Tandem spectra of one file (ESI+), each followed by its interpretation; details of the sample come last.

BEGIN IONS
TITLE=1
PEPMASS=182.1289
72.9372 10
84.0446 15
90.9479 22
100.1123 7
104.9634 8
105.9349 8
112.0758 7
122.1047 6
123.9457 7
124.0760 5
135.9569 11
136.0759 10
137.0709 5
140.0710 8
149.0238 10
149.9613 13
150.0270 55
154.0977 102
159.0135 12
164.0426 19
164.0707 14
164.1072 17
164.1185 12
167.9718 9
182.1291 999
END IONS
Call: [M+H]+ of C9H15N3O; a weak lead is 2-(diethylamino)-4-methyl-1H-pyrimidin-6-one, CCN(CC)c1nc(C)cc(=O)[nH]1 or something close to it. Observed at 8.9 min.

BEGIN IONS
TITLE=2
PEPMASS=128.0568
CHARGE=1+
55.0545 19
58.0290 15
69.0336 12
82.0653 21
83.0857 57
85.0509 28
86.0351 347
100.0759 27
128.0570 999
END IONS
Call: [M+H]+ of C3H5N5O, probably Ammeline, Nc1nc(N)nc(O)n1. Likely class: Triazines. Confidence 0.73. Observed at 9.0 min.
Ranked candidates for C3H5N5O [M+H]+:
Ammeline, Nc1nc(N)nc(O)n1, p=0.73
other, p=0.27

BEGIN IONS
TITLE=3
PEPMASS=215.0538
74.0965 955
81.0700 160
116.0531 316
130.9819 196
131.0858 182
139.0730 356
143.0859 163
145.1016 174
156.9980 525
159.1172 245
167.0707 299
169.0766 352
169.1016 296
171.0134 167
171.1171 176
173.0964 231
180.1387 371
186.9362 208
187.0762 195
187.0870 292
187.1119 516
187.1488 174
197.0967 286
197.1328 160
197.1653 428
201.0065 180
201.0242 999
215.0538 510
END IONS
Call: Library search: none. No confident formula. Small ions: 143.0859 C11H11+, 81.0700 C6H9+. Observed at 9.7 min.

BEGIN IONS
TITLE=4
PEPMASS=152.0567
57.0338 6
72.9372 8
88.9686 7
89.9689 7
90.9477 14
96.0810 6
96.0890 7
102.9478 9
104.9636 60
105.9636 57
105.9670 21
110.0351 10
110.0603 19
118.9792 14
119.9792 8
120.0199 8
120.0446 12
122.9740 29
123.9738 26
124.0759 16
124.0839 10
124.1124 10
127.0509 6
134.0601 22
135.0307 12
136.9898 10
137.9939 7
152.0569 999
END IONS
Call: Tentative composition C5H6N5O+. Observed at 9.8 min.

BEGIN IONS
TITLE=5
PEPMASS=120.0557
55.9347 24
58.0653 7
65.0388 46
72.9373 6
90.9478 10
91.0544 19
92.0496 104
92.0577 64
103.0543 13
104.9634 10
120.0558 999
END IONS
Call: Ion formula C6H6N3+; adduct and structure open. Observed at 9.9 min.

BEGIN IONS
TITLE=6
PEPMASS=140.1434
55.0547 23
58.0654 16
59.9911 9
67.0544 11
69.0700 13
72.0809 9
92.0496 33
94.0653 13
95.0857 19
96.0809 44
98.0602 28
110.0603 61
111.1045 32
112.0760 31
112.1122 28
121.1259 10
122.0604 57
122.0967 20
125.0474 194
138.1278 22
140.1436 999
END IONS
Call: Ion formula C9H18N+; adduct and structure open. Observed at 10.2 min.

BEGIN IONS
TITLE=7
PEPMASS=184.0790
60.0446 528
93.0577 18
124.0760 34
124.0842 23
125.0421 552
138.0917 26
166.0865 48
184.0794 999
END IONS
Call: Ion C9H14NOS+, likely [M+H]+ of C9H13NOS; structure open. Confidence 0.81. Observed at 10.2 min.
Ranked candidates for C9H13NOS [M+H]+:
N-(2-thiophen-2-ylpropan-2-yl)acetamide, CC(=O)NC(C)(C)c1cccs1, p=0.10
other, p=0.90
Fragment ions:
m/z 60.0446 C2H6NO+
m/z 124.0760 C7H10NO+ (loss of C2H4S)
m/z 125.0421 C7H9S+ (loss of C2H5NO)
m/z 138.0917 C8H12NO+ (loss of CH2S)
m/z 184.0794 precursor

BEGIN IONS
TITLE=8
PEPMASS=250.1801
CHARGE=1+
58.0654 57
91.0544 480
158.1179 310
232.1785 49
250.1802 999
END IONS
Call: Ion C15H24NO2+, likely [M]+ of C15H24NO2; structure open. Confidence 0.90. Observed at 10.4 min.
Ranked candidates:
C[N+](C)(CCCCCC(=O)O)Cc1ccccc1 as [M]+ (in silico), p=0.21
8-(benzylamino)octanoic acid, O=C(O)CCCCCCCNCc1ccccc1 as [M+H]+, p=0.03
other, p=0.76
Fragment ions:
m/z 58.0654 C3H8N+
m/z 91.0544 C7H7+
m/z 158.1179 C8H16NO2+ (loss of C7H8)
m/z 250.1802 precursor

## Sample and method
Instrument: Q Exactive HF
Preparation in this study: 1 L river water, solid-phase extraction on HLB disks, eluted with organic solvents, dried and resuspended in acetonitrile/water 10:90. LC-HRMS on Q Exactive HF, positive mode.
Material: river surface water
Extract: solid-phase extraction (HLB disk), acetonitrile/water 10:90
Method: LC-HRMS Q Exactive HF, positive mode
Setting: river, Luxembourg monitoring
Data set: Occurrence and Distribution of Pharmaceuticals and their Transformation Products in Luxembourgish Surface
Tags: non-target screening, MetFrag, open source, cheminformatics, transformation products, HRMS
